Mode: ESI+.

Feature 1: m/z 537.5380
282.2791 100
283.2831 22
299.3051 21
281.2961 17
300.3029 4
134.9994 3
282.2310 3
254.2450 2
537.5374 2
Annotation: [M+H]+ of C34H68N2O2; a weak lead is N-[2-(hexadecanoylamino)ethyl]hexadecanamide, CCCCCCCCCCCCCCCC(=O)NCCNC(=O)CCCCCCCCCCCCCCC or something close to it. Retention 12.0 min.
Possible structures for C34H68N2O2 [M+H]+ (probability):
N-[2-(hexadecanoylamino)ethyl]hexadecanamide, CCCCCCCCCCCCCCCC(=O)NCCNC(=O)CCCCCCCCCCCCCCC: 0.68
none of these: 0.32
Peak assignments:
m/z 537.5374 C34H69N2O2+ (precursor)
m/z 299.3051 C18H39N2O+
m/z 282.2791 C18H36NO+

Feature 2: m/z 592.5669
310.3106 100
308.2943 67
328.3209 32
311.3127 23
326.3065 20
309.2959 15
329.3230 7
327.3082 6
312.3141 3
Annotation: [M+H]+ of C38H73NO3; a weak lead is 2-(octadecanoylamino)ethyl (Z)-octadec-9-enoate, CCCCCCCCC=CCCCCCCCC(=O)OCCNC(=O)CCCCCCCCCCCCCCCCC or something close to it. Retention 10.7 min.
Possible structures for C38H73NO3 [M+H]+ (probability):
2-(octadecanoylamino)ethyl (Z)-octadec-9-enoate, CCCCCCCCC=CCCCCCCCC(=O)OCCNC(=O)CCCCCCCCCCCCCCCCC: 0.56
N-(2-hydroxyethyl)-N-[(Z)-octadec-9-enoyl]octadecanamide, CCCCCCCCC=CCCCCCCCC(=O)N(CCO)C(=O)CCCCCCCCCCCCCCCCC: 0.08
none of these: 0.36
Peak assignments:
m/z 328.3209 C20H42NO2+
m/z 310.3106 C20H40NO+
m/z 308.2943 C20H38NO+

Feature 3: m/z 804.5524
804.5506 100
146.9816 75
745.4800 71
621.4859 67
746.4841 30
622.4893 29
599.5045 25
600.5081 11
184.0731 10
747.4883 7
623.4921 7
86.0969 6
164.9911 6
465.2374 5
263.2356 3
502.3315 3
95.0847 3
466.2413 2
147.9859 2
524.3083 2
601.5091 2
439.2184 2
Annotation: A weak lead: PC 36:4, C44H80NO8P, [M+Na]+. Retention 9.5 min.
Peak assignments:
m/z 804.5506 C44H80NNaO8P+ (precursor)
m/z 263.2356 C18H31O+
m/z 164.9911 C2H7NaO5P+
m/z 146.9816 C2H5NaO4P+
m/z 86.0969 C5H12N+

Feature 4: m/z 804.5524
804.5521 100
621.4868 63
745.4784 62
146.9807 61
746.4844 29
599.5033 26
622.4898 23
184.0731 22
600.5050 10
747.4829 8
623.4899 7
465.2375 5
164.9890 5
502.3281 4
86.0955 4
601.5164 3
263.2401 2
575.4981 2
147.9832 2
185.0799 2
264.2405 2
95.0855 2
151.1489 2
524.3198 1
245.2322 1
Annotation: A weak lead: PC 36:4, C44H80NO8P, [M+Na]+. Retention 9.4 min.
Peak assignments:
m/z 804.5521 C44H80NNaO8P+ (precursor)
m/z 745.4784 C41H71NaO8P+
m/z 146.9807 C2H5NaO4P+
m/z 86.0955 C5H12N+

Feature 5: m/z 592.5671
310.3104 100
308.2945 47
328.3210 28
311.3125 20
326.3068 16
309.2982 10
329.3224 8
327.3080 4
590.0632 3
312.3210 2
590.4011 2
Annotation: [M+H]+ of C38H73NO3; a weak lead is 2-(octadecanoylamino)ethyl (Z)-octadec-9-enoate, CCCCCCCCC=CCCCCCCCC(=O)OCCNC(=O)CCCCCCCCCCCCCCCCC or something close to it. Retention 10.7 min.
Possible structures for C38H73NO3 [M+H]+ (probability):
2-(octadecanoylamino)ethyl (Z)-octadec-9-enoate, CCCCCCCCC=CCCCCCCCC(=O)OCCNC(=O)CCCCCCCCCCCCCCCCC: 0.56
N-(2-hydroxyethyl)-N-[(Z)-octadec-9-enoyl]octadecanamide, CCCCCCCCC=CCCCCCCCC(=O)N(CCO)C(=O)CCCCCCCCCCCCCCCCC: 0.08
none of these: 0.36
Peak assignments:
m/z 328.3210 C20H42NO2+
m/z 310.3104 C20H40NO+
m/z 308.2945 C20H38NO+

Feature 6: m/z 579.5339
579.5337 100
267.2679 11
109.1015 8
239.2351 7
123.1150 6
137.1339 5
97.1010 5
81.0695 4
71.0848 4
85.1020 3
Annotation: Best ion formula, uncertain: C37H71O4+. Retention 10.9 min.
Peak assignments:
m/z 579.5337 C37H71O4+ (precursor)
m/z 267.2679 C18H35O+
m/z 239.2351 C16H31O+
m/z 109.1015 C8H13+
m/z 97.1010 C7H13+
m/z 81.0695 C6H9+
m/z 71.0848 C5H11+

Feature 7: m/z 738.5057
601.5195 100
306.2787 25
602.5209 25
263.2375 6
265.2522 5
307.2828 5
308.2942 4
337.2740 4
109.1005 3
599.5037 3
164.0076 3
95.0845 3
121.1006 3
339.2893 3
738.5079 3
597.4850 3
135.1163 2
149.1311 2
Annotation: C39H74NNaO8P+; most likely C39H74NO8P as [M+Na]+. No structure assigned. Retention 9.7 min.
Peak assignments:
m/z 738.5079 C39H74NNaO8P+ (precursor)
m/z 308.2942 C20H38NO+
m/z 306.2787 C20H36NO+
m/z 265.2522 C18H33O+
m/z 263.2375 C18H31O+

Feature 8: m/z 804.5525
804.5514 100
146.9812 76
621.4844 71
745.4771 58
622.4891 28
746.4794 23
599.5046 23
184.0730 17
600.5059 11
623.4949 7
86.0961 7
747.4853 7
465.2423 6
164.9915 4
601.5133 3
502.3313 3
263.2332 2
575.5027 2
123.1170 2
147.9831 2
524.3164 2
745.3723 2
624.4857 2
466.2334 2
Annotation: A weak lead: PC 36:4, C44H80NO8P, [M+Na]+. Retention 9.5 min.
Peak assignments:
m/z 804.5514 C44H80NNaO8P+ (precursor)
m/z 745.4771 C41H71NaO8P+
m/z 164.9915 C2H7NaO5P+
m/z 146.9812 C2H5NaO4P+
m/z 86.0961 C5H12N+

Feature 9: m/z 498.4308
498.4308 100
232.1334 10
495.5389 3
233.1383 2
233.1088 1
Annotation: Best ion formula, uncertain: C33H56NO2+. This scan alone may not settle the call. Retention 10.5 min.
Peak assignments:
m/z 498.4308 C33H56NO2+ (precursor)
m/z 232.1334 C14H18NO2+

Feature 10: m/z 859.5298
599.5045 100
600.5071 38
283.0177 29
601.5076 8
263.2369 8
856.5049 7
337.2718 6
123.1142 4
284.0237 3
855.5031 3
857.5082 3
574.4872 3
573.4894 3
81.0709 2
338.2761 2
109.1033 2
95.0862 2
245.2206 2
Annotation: A weak lead: PI 36:4, C45H79O13P, [M+H]+. Retention 8.9 min.
Peak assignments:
m/z 599.5045 C39H67O4+
m/z 337.2718 C21H37O3+
m/z 263.2369 C18H31O+

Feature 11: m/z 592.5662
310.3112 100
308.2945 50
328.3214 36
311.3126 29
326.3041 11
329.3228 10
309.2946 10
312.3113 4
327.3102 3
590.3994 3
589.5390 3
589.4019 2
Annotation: [M+H]+ of C38H73NO3; a weak lead is 2-(octadecanoylamino)ethyl (Z)-octadec-9-enoate, CCCCCCCCC=CCCCCCCCC(=O)OCCNC(=O)CCCCCCCCCCCCCCCCC or something close to it. Retention 10.7 min.
Possible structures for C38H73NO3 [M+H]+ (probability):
2-(octadecanoylamino)ethyl (Z)-octadec-9-enoate, CCCCCCCCC=CCCCCCCCC(=O)OCCNC(=O)CCCCCCCCCCCCCCCCC: 0.56
N-(2-hydroxyethyl)-N-[(Z)-octadec-9-enoyl]octadecanamide, CCCCCCCCC=CCCCCCCCC(=O)N(CCO)C(=O)CCCCCCCCCCCCCCCCC: 0.08
none of these: 0.36
Peak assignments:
m/z 328.3214 C20H42NO2+
m/z 326.3041 C20H40NO2+
m/z 310.3112 C20H40NO+
m/z 308.2945 C20H38NO+

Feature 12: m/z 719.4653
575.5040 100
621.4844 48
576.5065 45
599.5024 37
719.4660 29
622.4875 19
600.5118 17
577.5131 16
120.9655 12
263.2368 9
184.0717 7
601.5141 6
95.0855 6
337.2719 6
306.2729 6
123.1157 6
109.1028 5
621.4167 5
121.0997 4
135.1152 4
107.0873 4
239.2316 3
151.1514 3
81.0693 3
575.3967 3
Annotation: Best ion formula, uncertain: C39H69NaO8P+. Retention 10.3 min.
Peak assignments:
m/z 719.4660 C39H69NaO8P+ (precursor)
m/z 621.4844 C39H66NaO4+
m/z 599.5024 C37H68NaO4+
m/z 577.5131 C37H69O4+
m/z 575.5040 C37H67O4+
m/z 263.2368 C18H31O+
m/z 135.1152 C10H15+
m/z 123.1157 C9H15+
m/z 121.0997 C9H13+
m/z 95.0855 C7H11+

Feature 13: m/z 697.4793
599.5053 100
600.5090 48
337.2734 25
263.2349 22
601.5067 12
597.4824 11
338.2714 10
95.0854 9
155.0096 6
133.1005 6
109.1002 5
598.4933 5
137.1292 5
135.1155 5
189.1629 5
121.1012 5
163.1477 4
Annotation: The ion is C39H70O8P+. Retention 9.9 min.

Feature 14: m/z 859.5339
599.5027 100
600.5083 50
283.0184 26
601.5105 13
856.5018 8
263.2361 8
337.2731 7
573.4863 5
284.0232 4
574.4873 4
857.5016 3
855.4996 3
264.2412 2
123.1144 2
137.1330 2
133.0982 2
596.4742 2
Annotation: A weak lead: PI 36:4, C45H79O13P, [M+H]+. Retention 8.9 min.
Peak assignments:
m/z 599.5027 C39H67O4+
m/z 573.4863 C37H65O4+
m/z 337.2731 C21H37O3+
m/z 283.0184 C8H12O9P+
m/z 263.2361 C18H31O+

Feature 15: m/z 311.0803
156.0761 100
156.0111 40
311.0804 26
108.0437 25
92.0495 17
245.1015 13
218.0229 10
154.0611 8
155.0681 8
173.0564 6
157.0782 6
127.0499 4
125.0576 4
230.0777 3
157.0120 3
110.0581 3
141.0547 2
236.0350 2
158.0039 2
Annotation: Likely Sulfadimethoxine, COc1cc(NS(=O)(=O)c2ccc(N)cc2)nc(OC)n1 (C12H14N4O4S, [M+H]+). Retention 4.3 min.
Possible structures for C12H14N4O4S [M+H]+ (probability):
Sulfadimethoxine, COc1cc(NS(=O)(=O)c2ccc(N)cc2)nc(OC)n1: 0.79
sulphamoprine, COc1cc(OC)nc(NS(=O)(=O)c2ccc(N)cc2)n1: 0.09
Sulfadoxine, COc1ncnc(NS(=O)(=O)c2ccc(N)cc2)c1OC: 0.05
none of these: 0.07
Peak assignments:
m/z 311.0804 C12H15N4O4S+ (precursor)
m/z 245.1015 C12H13N4O2+
m/z 218.0229 C6H8N3O4S+ (piece *S(=O)(=O)Nc1cc(OC)nc(OC)n1)
m/z 156.0761 C6H10N3O2+ (piece *Nc1cc(OC)nc(OC)n1)
m/z 156.0111 C6H6NO2S+ (piece *S(=O)(=O)c1ccc(N)cc1)
m/z 154.0611 C6H8N3O2+ (piece *Nc1cc(OC)nc(OC)n1)
m/z 127.0499 C5H7N2O2+
m/z 108.0437 C6H6NO+
m/z 92.0495 C6H6N+ (piece *c1ccc(N)cc1)

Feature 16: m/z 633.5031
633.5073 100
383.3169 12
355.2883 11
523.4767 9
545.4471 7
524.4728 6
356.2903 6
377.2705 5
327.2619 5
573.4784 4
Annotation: The ion is C37H70NaO6+. This scan alone may not settle the call. Retention 10.7 min.

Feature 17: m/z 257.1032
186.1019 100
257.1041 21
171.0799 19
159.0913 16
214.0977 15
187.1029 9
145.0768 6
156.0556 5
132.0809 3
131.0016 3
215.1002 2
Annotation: Likely Lumiflavin, Cc1cc2nc3c(O)nc(=O)nc-3n(C)c2cc1C (C13H12N4O2, [M+H]+). Retention 3.6 min.
Possible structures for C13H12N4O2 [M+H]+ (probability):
Lumiflavin, Cc1cc2nc3c(O)nc(=O)nc-3n(C)c2cc1C: 0.80
none of these: 0.20
Peak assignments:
m/z 257.1041 C13H13N4O2+ (precursor)
m/z 214.0977 C12H12N3O+
m/z 186.1019 C11H12N3+
m/z 159.0913 C10H11N2+
m/z 156.0556 C9H6N3+

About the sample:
Source given for the study: food fermentation metagenome
Instrument: maXis
Run details: extract: ethanol; method: C18 RP-UHPLC, positive mode, maXis Impact
Project: GFOP - Food - Plate6 chocolate tea egg
Repository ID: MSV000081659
